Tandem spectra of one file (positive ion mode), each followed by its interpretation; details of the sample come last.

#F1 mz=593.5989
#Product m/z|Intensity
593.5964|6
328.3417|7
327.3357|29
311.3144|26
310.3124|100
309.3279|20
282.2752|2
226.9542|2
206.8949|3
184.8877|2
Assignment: Tentative composition C38H77N2O2+. This spectrum alone may not be enough to confirm it. RT = 725 s

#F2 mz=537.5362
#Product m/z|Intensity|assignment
537.5345|3|precursor
300.3089|5|
299.3055|22|C18H39N2O+
284.2864|2|
283.2828|19|
282.2796|100|C18H36NO+
281.2953|18|C18H37N2+
Assignment: Tentatively N-[2-(hexadecanoylamino)ethyl]hexadecanamide, CCCCCCCCCCCCCCCC(=O)NCCNC(=O)CCCCCCCCCCCCCCC or a related isomer (C34H68N2O2, [M+H]+). Likely class: Fatty Acyls. RT = 696 s.
Candidates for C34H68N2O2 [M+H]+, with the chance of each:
N-[2-(hexadecanoylamino)ethyl]hexadecanamide, CCCCCCCCCCCCCCCC(=O)NCCNC(=O)CCCCCCCCCCCCCCC, p=0.68
other, p=0.32

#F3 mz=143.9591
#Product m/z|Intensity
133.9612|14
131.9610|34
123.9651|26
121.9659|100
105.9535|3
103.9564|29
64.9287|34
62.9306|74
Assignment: Likely inorganic or metal-containing ion. RT = 704 s

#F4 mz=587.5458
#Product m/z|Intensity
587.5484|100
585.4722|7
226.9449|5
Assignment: Likely inorganic or metal-containing ion. A better scan would help confirm this. RT = 701 s

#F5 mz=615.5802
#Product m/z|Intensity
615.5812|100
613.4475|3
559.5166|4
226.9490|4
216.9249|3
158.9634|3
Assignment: Likely inorganic or metal-containing ion. RT = 720 s

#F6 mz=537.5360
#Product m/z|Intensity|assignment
537.5360|3|precursor
408.7870|1|
381.7992|1|
300.3096|7|
299.3062|26|C18H39N2O+
284.2855|1|
283.2824|24|
282.2801|100|C18H36NO+
281.2966|20|C18H37N2+
254.2470|1|
Assignment: Tentatively N-[2-(hexadecanoylamino)ethyl]hexadecanamide, CCCCCCCCCCCCCCCC(=O)NCCNC(=O)CCCCCCCCCCCCCCC or a related isomer (C34H68N2O2, [M+H]+). Likely class: Fatty Acyls. RT = 692 s.
Candidates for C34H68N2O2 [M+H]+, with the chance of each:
N-[2-(hexadecanoylamino)ethyl]hexadecanamide, CCCCCCCCCCCCCCCC(=O)NCCNC(=O)CCCCCCCCCCCCCCC, p=0.68
other, p=0.32

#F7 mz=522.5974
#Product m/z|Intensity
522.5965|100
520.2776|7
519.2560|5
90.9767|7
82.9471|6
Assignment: Ion formula C36H76N+; adduct and structure open. RT = 696 s

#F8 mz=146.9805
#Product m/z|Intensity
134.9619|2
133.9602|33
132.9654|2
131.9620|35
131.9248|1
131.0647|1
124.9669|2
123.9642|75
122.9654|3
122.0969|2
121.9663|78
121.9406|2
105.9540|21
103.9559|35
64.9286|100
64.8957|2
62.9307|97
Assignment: Likely inorganic or metal-containing ion. RT = 727 s

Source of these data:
Sample origin: Acinonyx jubatus
Acquired on: maXis
Study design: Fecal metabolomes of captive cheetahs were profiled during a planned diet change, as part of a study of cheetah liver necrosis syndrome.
Material: feces
Method: C18 UHPLC, maXis Q-TOF, positive mode
Extract: 50% methanol
Treatment: diet transition phase 2
Title: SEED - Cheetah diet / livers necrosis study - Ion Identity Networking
Tags: cheetah, liver, diet, food, fecal
